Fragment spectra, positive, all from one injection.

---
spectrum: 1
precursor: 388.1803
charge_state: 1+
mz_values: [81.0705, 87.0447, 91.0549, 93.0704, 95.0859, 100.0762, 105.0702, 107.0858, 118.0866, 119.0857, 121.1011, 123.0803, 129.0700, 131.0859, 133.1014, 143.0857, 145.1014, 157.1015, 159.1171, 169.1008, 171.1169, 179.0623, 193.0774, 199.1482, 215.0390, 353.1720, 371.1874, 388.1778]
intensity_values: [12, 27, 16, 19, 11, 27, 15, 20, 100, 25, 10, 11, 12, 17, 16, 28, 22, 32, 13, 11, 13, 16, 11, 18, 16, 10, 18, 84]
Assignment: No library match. Formula: undetermined. Low-mass fragments fit 157.1015 C12H13+, 143.0857 C11H11+, 119.0857 C9H11+, 118.0866 C5H12NO2+, 107.0858 C8H11+, 100.0762 C5H10NO+, 93.0704 C7H9+, 87.0447 C4H7O2+. RT 9.4 min.

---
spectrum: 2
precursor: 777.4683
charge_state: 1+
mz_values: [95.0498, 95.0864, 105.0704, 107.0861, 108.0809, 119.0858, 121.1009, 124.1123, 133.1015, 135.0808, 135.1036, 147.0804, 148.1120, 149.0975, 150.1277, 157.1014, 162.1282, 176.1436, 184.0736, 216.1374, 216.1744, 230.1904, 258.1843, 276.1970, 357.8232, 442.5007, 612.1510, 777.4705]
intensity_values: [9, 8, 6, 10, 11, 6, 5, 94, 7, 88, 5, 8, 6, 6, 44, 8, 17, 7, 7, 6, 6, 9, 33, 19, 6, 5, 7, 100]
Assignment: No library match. Formula: undetermined. Low-mass fragments fit 162.1282 C11H16N+, 157.1014 C12H13+, 135.0808 C9H11O+, 124.1123 C8H14N+, 108.0809 C7H10N+, 107.0861 C8H11+, 95.0864 C7H11+, 95.0498 C6H7O+. RT 9.4 min.

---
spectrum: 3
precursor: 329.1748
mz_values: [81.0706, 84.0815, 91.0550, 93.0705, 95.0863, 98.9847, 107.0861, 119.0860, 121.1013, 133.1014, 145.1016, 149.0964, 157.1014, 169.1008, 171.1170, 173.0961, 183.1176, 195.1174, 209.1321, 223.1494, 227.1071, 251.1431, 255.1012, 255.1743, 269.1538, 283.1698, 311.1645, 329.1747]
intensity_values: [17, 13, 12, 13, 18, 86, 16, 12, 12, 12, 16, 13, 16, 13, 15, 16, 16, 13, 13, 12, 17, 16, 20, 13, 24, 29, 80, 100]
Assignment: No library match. Formula: undetermined. Neutral losses: H2O to 311.1645, CH2O2 to 283.1698, C2H4O2 to 269.1538, C6H10O4 to 183.1176. Low-mass fragments fit 171.1170 C13H15+, 157.1014 C12H13+, 149.0964 C10H13O+, 107.0861 C8H11+, 95.0863 C7H11+, 93.0705 C7H9+, 84.0815 C5H10N+, 81.0706 C6H9+. Often a marker: 84.0815 (lysine or pipecolate immonium); isomers are possible. RT 9.4 min.

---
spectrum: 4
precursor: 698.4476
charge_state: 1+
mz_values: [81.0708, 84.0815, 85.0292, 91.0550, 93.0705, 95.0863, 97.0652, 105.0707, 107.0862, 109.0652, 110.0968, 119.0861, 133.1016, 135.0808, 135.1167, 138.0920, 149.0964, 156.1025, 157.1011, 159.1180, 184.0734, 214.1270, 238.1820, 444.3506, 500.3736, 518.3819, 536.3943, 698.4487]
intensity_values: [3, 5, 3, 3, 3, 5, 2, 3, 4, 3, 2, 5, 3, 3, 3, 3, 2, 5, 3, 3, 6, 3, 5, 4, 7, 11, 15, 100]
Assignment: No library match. Formula: undetermined. Low-mass fragments fit 156.1025 C8H14NO2+, 133.1016 C10H13+, 119.0861 C9H11+, 109.0652 C7H9O+, 107.0862 C8H11+, 95.0863 C7H11+, 93.0705 C7H9+, 84.0815 C5H10N+. Often a marker: 84.0815 (lysine or pipecolate immonium); isomers are possible. RT 9.4 min.

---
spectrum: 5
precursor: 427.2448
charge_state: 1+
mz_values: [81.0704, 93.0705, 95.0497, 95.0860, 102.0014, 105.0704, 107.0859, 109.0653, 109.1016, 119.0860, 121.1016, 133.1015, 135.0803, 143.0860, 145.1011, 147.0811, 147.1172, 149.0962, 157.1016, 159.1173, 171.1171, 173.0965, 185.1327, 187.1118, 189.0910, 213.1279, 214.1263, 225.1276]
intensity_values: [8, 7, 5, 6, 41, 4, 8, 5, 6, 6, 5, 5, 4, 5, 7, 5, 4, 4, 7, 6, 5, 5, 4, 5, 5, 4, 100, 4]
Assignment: [2M+H]+ of C11H19NOS, probably Octhilinone, CCCCCCCCn1sccc1=O. Another ion of the same compound would help confirm this. Estimated probability 0.72. RT 9.4 min.

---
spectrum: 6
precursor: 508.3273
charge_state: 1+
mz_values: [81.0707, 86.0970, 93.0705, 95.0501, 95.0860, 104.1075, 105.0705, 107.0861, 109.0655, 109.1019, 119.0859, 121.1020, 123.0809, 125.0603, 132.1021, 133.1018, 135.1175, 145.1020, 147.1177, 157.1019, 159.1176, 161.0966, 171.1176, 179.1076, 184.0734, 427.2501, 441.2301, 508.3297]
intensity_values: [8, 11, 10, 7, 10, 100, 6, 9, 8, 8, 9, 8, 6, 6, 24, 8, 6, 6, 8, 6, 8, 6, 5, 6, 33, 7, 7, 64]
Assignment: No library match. Ranked ion formulas (unconfirmed): C28H46NO7+ (score 0.84, explains 88%). If C28H46NO7+: fragment formulas: 132.1021 C6H14NO2+, 104.1075 C5H14NO+, 86.0970 C5H12N+. RT 9.4 min.

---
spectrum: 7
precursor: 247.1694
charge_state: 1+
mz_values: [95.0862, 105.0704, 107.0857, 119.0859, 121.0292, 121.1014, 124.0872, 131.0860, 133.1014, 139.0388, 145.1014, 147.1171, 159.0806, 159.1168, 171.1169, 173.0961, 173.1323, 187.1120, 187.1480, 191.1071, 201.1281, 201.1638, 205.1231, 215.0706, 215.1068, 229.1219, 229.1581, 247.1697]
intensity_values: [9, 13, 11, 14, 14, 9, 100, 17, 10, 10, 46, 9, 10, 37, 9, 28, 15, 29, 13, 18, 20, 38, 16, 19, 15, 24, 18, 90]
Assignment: Fragments: 201.1638 C15H21+, 159.1168 C12H15+. The ion is C16H23O2+. Estimated probability 1.00. RT 9.5 min.

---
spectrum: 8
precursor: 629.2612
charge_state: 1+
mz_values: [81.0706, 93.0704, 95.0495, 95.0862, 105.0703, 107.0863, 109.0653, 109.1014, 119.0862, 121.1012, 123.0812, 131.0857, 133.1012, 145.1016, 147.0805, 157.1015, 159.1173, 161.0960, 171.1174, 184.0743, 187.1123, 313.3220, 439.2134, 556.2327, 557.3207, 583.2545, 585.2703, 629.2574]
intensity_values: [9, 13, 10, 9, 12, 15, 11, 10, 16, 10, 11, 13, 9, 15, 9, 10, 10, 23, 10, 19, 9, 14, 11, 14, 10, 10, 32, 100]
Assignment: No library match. Formula: undetermined. Low-mass fragments fit 171.1174 C13H15+, 131.0857 C10H11+, 123.0812 C8H11O+, 119.0862 C9H11+, 109.0653 C7H9O+, 107.0863 C8H11+, 105.0703 C8H9+, 93.0704 C7H9+. RT 9.5 min.

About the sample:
Mass spectrometer: Q Exactive
Preparation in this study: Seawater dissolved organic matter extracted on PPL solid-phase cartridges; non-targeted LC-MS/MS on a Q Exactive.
Run type: pooled QC
Project: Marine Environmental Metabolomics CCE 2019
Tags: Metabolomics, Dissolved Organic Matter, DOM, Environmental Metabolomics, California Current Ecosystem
